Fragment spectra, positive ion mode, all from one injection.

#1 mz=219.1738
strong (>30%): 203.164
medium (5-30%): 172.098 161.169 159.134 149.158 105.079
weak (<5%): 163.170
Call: Ion formula probably C15H23O+. This scan alone may not settle the call. Much of the strong signal is not assigned to this ion. It comes off at 14.6 min.

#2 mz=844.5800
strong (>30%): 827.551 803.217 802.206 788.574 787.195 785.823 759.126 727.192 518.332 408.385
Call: Ion formula probably C49H83NO8P+. This scan alone may not settle the call. It comes off at 14.6 min.

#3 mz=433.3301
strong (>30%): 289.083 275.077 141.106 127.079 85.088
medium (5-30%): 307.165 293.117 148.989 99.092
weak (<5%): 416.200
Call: Ion formula probably C27H45O4+. This scan alone may not settle the call. Much of the strong signal is not assigned to this ion. It comes off at 14.6 min.

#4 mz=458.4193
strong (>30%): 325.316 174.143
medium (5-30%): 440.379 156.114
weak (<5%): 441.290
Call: Ion formula probably C27H56NO4+. This scan alone may not settle the call. It comes off at 14.6 min.

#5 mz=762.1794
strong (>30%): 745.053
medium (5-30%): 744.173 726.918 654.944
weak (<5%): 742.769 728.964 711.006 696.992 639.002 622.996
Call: Likely siloxane background ion. This scan alone may not settle the call. (p = 0.93). It comes off at 14.8 min.

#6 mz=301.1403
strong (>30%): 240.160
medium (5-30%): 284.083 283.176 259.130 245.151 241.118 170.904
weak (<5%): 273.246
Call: Ion formula probably C16H22NaO4+. This scan alone may not settle the call. It comes off at 14.9 min.

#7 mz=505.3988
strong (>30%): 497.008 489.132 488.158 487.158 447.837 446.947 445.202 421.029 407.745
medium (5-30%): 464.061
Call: Ion formula probably C30H53N2O4+. This scan alone may not settle the call. Much of the strong signal is not assigned to this ion. It comes off at 15.1 min.

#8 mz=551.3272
strong (>30%): 439.203 [C26H32O4P+] 383.141 [C22H24O4P+]
medium (5-30%): 495.266 [C30H40O4P+ (C4H8 lost)]
weak (<5%): 327.078
Call: Tentatively bis(2,4-ditert-butylphenyl) phenyl phosphate, CC(C)(C)c1ccc(OP(=O)(Oc2ccccc2)Oc2ccc(C(C)(C)C)cc2C(C)(C)C)c(C(C)(C)C)c1 (C34H47O4P, [M+H]+). Likely class: Organic phosphoric acids and derivatives. (p = 0.55). It comes off at 15.1 min.
Possible structures for C34H47O4P [M+H]+ (probability): bis(2,4-ditert-butylphenyl) phenyl phosphate, CC(C)(C)c1ccc(OP(=O)(Oc2ccccc2)Oc2ccc(C(C)(C)C)cc2C(C)(C)C)c(C(C)(C)C)c1, p=0.55; not listed, p=0.45

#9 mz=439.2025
strong (>30%): 439.203 [C26H32O4P+ precursor] 383.140 [C22H24O4P+ (C4H8 lost)] 327.078 [C18H16O4P+]
Call: Likely formula C26H31O4P ([M+H]+, ion C26H32O4P+). (p = 0.78). It comes off at 15.1 min.
Possible structures for C26H31O4P [M+H]+ (probability): bis(4-tert-butylphenyl) phenyl phosphate, CC(C)(C)c1ccc(OP(=O)(Oc2ccccc2)Oc2ccc(C(C)(C)C)cc2)cc1, p=0.30; bis(2-tert-butylphenyl) phenyl phosphate, CC(C)(C)c1ccccc1OP(=O)(Oc1ccccc1)Oc1ccccc1C(C)(C)C, p=0.12; (2,4-ditert-butylphenyl) diphenyl phosphate, CC(C)(C)c1ccc(OP(=O)(Oc2ccccc2)Oc2ccccc2)c(C(C)(C)C)c1, p=0.03; not listed, p=0.55

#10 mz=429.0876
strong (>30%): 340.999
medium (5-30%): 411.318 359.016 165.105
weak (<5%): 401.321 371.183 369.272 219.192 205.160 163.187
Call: Likely siloxane background ion. This scan alone may not settle the call. (p = 0.93). It comes off at 15.3 min.

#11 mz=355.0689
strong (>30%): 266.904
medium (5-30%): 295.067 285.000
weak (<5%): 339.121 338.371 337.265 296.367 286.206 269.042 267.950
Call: Likely siloxane background ion. This scan alone may not settle the call. (p = 0.93). It comes off at 15.3 min.

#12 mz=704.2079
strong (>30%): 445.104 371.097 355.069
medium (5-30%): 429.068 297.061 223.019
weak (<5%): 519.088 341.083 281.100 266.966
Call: Likely siloxane background ion. This scan alone may not settle the call. (p = 0.93). It comes off at 15.3 min.

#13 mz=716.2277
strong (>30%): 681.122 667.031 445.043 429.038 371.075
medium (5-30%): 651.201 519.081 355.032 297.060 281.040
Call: Likely siloxane background ion. This scan alone may not settle the call. (p = 0.93). It comes off at 15.4 min.

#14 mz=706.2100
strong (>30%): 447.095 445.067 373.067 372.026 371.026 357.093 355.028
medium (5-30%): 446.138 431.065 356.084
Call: Likely siloxane background ion. This scan alone may not settle the call. (p = 0.93). It comes off at 15.4 min.

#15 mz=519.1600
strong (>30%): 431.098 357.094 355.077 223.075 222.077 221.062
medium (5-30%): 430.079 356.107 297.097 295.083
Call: Likely siloxane background ion. This scan alone may not settle the call. (p = 0.93). It comes off at 15.6 min.

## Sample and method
Source: Homo sapiens
MS platform: LTQ Velos ETD
Clinical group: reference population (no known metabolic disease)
Method: lipidomics LC-MS/MS positive mode
Material: cerebrospinal fluid
Title: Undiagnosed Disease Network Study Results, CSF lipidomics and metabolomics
